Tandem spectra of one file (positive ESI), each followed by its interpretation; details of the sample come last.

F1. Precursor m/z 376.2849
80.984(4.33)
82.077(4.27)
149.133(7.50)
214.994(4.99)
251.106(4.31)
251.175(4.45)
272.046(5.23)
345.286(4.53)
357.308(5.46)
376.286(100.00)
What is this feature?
Best ion formula, uncertain: C23H38NO3+. Eluted at 4.8 min.

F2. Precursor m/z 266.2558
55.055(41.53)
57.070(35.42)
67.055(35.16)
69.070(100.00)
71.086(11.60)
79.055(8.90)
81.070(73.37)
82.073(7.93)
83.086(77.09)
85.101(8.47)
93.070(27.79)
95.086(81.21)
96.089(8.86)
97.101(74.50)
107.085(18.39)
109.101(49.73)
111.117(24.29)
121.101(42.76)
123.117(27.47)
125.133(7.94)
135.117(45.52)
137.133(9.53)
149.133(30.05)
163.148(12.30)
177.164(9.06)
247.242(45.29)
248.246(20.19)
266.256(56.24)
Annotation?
Tentatively the lipid FA 18:1 (C18H34O2, [M+H-H2O]+). What was isolated is the M+1 isotope of that ion. Eluted at 6.9 min.

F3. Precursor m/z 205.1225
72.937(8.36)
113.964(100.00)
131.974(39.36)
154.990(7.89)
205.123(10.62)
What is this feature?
Likely inorganic or metal-containing ion. Eluted at 7.6 min.

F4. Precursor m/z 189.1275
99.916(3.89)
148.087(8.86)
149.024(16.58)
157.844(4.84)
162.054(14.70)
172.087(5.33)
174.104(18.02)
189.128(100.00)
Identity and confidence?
The ion is C13H17O+. This scan alone may not settle the call. Eluted at 6.2 min.

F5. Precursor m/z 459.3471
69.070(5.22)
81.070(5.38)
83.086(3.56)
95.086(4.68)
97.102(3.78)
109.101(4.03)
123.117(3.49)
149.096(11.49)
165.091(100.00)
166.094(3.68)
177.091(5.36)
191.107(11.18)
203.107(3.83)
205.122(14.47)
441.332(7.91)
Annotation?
Ion C29H47O4+, likely [M+H]+ of C29H46O4; structure open. Eluted at 8.5 min.
Peak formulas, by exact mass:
  69.070 = C5H9+
  81.070 = C6H9+
  95.086 = C7H11+
  109.101 = C8H13+
  149.096 = C10H13O+
  165.091 = C10H13O2+
  177.091 = C11H13O2+
  191.107 = C12H15O2+
  205.122 = C13H17O2+
Possible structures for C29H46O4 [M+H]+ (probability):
  CC(=CCCC(C)CCCC(C)CCCC1(C)CCc2c(C)c(O)c(C)c(C)c2O1)C(=O)O (in silico) (9%)
  Cc1c(C)c2c(c(C=O)c1O)CCC(C)(C(=O)CCC(C)CCCC(C)CCCC(C)C)O2 (7%)
  Cc1c(C)c2c(c(C)c1OCCCCC(=O)O)CCC(C)(C=CCC(C)CCCC(C)C)O2 (4%)
  something else (80%)

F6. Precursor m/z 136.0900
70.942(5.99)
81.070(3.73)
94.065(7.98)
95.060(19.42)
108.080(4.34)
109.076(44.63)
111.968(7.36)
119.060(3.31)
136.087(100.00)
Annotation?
Fragments with one fitting formula: 81.070 C6H9+. Formula: undetermined. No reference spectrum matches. Eluted at 8.1 min.

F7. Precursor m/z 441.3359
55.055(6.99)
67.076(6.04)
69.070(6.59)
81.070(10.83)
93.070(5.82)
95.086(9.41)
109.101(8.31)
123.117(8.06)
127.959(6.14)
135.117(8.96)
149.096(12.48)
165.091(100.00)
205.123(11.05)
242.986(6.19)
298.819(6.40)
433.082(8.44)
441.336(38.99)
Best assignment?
Tentatively 13'-hydroxy-alpha-tocotrienol, CC(=CCCC(C)=CCCC(C)=CCCC1(C)CCc2c(C)c(O)c(C)c(C)c2O1)CO or a related isomer (C29H44O3, [M+H]+). Eluted at 7.9 min.
Peak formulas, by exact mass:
  55.055 = C4H7+
  69.070 = C5H9+
  81.070 = C6H9+
  93.070 = C7H9+
  95.086 = C7H11+
  109.101 = C8H13+
  123.117 = C9H15+
  135.117 = C10H15+
  149.096 = C10H13O+
  165.091 = C10H13O2+
  205.123 = C13H17O2+
  441.336 = precursor
Possible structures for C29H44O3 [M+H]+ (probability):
  13'-hydroxy-alpha-tocotrienol, CC(=CCCC(C)=CCCC(C)=CCCC1(C)CCc2c(C)c(O)c(C)c(C)c2O1)CO (34%)
  Vatiquinone, CC(C)=CCCC(C)=CCCC(C)=CCCC(C)(O)CCC1=C(C)C(=O)C(C)=C(C)C1=O (6%)
  something else (60%)

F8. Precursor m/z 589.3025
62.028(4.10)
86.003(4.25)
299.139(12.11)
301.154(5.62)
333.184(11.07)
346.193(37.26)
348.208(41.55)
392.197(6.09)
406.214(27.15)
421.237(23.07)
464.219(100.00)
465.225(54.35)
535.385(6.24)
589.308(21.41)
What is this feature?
Ion C33H41N4O6+, likely [M+H]+ of C33H40N4O6; structure open. Eluted at 4.4 min.
Peak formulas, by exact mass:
  299.139 = C17H19N2O3+
  301.154 = C17H21N2O3+
  392.197 = C23H26N3O3+
  406.214 = C24H28N3O3+
  464.219 = C26H30N3O5+
  465.225 = C26H31N3O5+•
  589.308 = precursor
Possible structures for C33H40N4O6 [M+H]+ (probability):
  CC=C1C(=CC2=NC(=Cc3[nH]c(CC4NC(=O)C(CC)=C4C)c(C)c3CCC(=O)O)C(CCC(=O)O)=C2C)NC(=O)C1C (in silico) (13%)
  something else (87%)

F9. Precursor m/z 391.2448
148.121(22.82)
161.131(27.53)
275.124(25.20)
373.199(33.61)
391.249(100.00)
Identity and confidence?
Best ion formula, uncertain: C21H36NaO5+. Eluted at 4.3 min.

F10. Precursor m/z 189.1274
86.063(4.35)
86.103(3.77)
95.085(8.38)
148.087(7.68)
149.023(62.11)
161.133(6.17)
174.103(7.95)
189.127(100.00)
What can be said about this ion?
The ion is C13H17O+. This scan alone may not settle the call. Eluted at 7.1 min.

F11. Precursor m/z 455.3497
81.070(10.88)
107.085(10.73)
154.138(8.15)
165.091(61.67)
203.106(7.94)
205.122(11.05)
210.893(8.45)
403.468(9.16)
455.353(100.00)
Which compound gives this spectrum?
Fragments with one fitting formula: 107.085 C8H11+, 81.070 C6H9+. Formula: undetermined. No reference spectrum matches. Eluted at 7.4 min.

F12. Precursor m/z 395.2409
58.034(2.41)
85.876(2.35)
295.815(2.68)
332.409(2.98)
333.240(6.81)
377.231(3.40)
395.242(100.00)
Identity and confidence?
Best ion formula, uncertain: C20H36NaO6+. Eluted at 4.4 min.

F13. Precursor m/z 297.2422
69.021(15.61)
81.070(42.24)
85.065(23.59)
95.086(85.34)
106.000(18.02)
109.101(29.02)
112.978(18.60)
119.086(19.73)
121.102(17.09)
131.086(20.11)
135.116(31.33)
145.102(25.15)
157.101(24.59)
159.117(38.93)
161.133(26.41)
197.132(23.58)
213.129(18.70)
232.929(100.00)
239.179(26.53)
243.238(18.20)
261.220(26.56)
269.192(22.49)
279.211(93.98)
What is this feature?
Best ion formula, uncertain: C18H33O3+. Eluted at 4.4 min.
Peak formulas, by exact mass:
  81.070 = C6H9+
  85.065 = C5H9O+
  95.086 = C7H11+
  109.101 = C8H13+
  119.086 = C9H11+
  121.102 = C9H13+
  131.086 = C10H11+
  135.116 = C10H15+
  145.102 = C11H13+
  157.101 = C12H13+
  159.117 = C12H15+
  161.133 = C12H17+
  261.220 = C18H29O+ loss of 2 H2O

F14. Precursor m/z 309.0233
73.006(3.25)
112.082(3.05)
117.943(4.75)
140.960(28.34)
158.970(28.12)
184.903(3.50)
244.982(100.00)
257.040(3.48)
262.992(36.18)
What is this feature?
Likely inorganic or metal-containing ion. Eluted at 11.4 min.

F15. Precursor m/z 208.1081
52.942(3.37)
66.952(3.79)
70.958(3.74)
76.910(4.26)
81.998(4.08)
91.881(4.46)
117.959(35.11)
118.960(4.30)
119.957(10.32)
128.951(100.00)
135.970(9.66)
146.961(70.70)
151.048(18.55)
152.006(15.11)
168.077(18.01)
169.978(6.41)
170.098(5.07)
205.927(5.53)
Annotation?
Best ion formula, uncertain: C10H14N3O2+. Another ion of the same compound would help confirm this. Some main peaks are unassigned, so the spectrum may be mixed. Eluted at 9.1 min.

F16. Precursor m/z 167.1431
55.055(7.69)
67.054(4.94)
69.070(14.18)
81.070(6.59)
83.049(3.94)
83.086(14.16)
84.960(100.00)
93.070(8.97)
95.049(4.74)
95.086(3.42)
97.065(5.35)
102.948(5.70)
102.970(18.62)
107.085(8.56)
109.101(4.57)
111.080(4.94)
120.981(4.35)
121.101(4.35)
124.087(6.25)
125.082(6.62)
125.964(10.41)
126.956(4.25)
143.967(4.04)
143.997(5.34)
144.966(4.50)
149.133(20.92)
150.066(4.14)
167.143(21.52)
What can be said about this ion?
The ion is C11H19O+. Some main peaks are unassigned, so the spectrum may be mixed. Eluted at 7.0 min.

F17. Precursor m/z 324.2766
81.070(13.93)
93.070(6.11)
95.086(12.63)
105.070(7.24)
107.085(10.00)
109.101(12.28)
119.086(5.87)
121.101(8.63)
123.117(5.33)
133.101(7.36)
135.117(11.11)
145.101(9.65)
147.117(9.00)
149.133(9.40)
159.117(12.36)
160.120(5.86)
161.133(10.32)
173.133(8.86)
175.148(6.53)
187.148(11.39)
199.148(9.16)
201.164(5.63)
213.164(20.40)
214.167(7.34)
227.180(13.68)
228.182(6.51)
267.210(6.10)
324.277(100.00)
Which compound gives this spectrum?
Best ion formula, uncertain: C24H35+. What was isolated is the M+1 isotope of that ion. Eluted at 6.8 min.

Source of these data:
Species: Rattus
Mass spectrometer: Q Exactive
Preparation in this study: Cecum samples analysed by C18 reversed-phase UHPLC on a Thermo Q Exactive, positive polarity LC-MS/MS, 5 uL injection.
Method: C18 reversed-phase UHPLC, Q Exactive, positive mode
Material: cecum
Project: SEED - Rat Cecum
Keywords: SEED, CMI, rat, cecum
